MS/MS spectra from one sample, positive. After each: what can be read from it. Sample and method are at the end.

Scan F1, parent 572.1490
86.1078:9 110.0419:8 110.0815:9 137.0874:8 152.0613:100[C12H8+•] 152.0874:9 180.0804:10[C13H10N+] 186.0985:9[C6H12N5O2+] 199.0755:8 202.0793:9 217.1396:9[C7H17N6O2+] 226.1069:10 230.1178:15 244.0936:9 302.1372:24 318.8433:9 319.1557:9 346.1605:13 359.1334:9 369.1799:9 394.2378:9 479.1441:9[C19H24N6O7P+ (CH3NO4 lost)]
Assignment: Ion formula probably C20H27N7O11P+. (p = 0.60). Observed at 2.7 min.
Chance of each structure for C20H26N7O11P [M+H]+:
Cc1cn(C2CC(OP(=O)(O)OCC3OC(n4cnc5c(=O)[nH]c(N)nc54)CC3O)C(CO)O2)c(=O)[nH]c1=O 19%
Cc1cn(C2CC(CO)C(OP(=O)(O)OCC3OC(n4cnc5c(=O)[nH]c(N)nc54)CC3O)O2)c(=O)[nH]c1=O 6%
Cc1cn(C2CC(O)C(COP(=O)(O)OC3CC(n4cnc5c(=O)[nH]c(N)nc54)OC3CO)O2)c(=O)[nH]c1=O 3%
other 72%

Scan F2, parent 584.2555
84.0528:8 86.1060:10 102.0625:8 110.0813:8 114.0712:8[C6H9FN+] 129.1105:8 155.0855:9[C12H11+] 195.1186:10[C12H16FO+] 196.1417:9 203.1093:8[C13H14FN+•] 227.0781:9 227.1201:9 268.1336:8 269.1901:8 312.2055:9 316.1588:9 325.1105:9 521.2230:8[C28H31ClFN6O+ (CH5NO2 lost)] 553.2458:9 566.2406:23[C29H34ClFN7O2+ (H2O lost)] 567.2498:11[C29H35ClFN7O2+•] 584.2554:100[C29H36ClFN7O3+ precursor]
Assignment: C29H36ClFN7O3+; most likely C29H35ClFN7O3 as [M+H]+. No structure assigned. (p = 0.90). Observed at 4.7 min.
Chance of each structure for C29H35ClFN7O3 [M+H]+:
Sunvozertinib, C=CC(=O)Nc1cc(Nc2nccc(Nc3cc(Cl)c(F)cc3C(C)(C)O)n2)c(OC)cc1N1CCC(N(C)C)C1 49%
other 51%

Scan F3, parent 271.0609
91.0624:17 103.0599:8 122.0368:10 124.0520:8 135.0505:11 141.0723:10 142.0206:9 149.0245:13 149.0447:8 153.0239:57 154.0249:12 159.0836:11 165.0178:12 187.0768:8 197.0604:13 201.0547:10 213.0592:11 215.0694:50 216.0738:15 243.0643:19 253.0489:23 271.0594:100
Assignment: Ion formula probably C15H11O5+. Observed at 4.9 min.

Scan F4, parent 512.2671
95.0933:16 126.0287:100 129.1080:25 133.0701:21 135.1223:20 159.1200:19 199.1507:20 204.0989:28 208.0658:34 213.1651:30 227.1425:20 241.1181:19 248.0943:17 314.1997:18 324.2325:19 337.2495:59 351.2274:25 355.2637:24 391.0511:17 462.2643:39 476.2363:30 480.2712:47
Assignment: Ion formula probably C26H42NO7S+. A better scan would help confirm this. Observed at 4.9 min.

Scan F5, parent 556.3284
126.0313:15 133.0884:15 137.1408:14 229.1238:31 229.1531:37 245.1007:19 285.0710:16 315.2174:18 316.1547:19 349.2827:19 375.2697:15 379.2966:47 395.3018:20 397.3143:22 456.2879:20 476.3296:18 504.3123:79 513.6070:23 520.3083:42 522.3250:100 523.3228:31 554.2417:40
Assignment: Losses from the precursor: 2 H2O to 520.3083. Formula: undetermined. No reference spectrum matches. Observed at 4.9 min.

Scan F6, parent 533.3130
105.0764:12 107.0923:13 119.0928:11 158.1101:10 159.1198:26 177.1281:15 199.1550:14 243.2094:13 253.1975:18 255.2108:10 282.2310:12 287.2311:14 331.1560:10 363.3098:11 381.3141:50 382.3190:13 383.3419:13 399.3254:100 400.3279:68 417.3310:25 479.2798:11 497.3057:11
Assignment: C27H49O8S+; most likely C27H48O8S as [M+H]+. No structure assigned. Some main peaks are unassigned, so the spectrum may be mixed. Observed at 5.3 min.

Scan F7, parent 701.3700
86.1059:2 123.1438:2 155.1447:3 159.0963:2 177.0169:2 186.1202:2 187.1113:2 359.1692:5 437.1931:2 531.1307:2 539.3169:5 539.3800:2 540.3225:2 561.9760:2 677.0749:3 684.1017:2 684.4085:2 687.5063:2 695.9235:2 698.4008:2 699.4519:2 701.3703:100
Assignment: Ion formula probably C33H58NaO14+. Observed at 6.4 min.

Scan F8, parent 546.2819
86.1075:13 93.0751:7 95.0936:7 97.0711:11 105.0781:12 107.0918:9 123.1220:12 125.0041:7 129.0564:12[C9H7N+•] 133.1073:11 167.1334:7 175.1545:14 184.0765:100[C12H10NO+] 185.0792:17 186.0338:7 203.1768:12 208.0027:15 215.1878:8 259.2479:9 274.8976:7 361.2753:22[C23H37O3+ (C3H8NO6P lost)] 379.0734:8
Assignment: C26H45NO9P+; most likely C26H44NO9P as [M+H]+. No structure assigned. (p = 0.70). Observed at 6.4 min.

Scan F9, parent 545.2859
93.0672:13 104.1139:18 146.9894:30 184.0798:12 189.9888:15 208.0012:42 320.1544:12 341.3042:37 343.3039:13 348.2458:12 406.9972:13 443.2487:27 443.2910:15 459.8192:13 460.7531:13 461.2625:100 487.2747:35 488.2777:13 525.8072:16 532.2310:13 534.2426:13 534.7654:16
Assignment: Ion formula probably C25H47NaO9P+. Another ion of the same compound would help confirm this. Observed at 7.4 min.

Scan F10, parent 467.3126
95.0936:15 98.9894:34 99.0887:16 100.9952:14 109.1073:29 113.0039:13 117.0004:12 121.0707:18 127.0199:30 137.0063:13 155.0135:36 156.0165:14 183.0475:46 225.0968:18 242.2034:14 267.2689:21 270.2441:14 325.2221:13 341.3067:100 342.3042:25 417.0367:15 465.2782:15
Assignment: Ion formula probably C23H48O7P+. A better scan would help confirm this. Some main peaks are unassigned, so the spectrum may be mixed. Observed at 9.1 min.

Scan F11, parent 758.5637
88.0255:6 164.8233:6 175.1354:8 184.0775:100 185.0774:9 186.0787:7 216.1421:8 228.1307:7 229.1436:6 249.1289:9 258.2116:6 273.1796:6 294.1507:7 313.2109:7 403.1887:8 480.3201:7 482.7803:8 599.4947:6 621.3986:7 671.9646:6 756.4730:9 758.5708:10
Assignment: Ion formula probably C42H81NO8P+. A better scan would help confirm this. Observed at 9.8 min.

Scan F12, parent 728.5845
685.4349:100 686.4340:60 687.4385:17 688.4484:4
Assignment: Ion formula probably C38H82NO11+. Some main peaks are unassigned, so the spectrum may be mixed. Observed at 10.1 min.

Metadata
Source: Mus musculus
MS platform: maXis
Extract: ethanol-water (9:1)
Method: extraction ethanol-water (9:1); C18 positive ESI
Health: healthy
Sex: female
Genotype: germ free
Title: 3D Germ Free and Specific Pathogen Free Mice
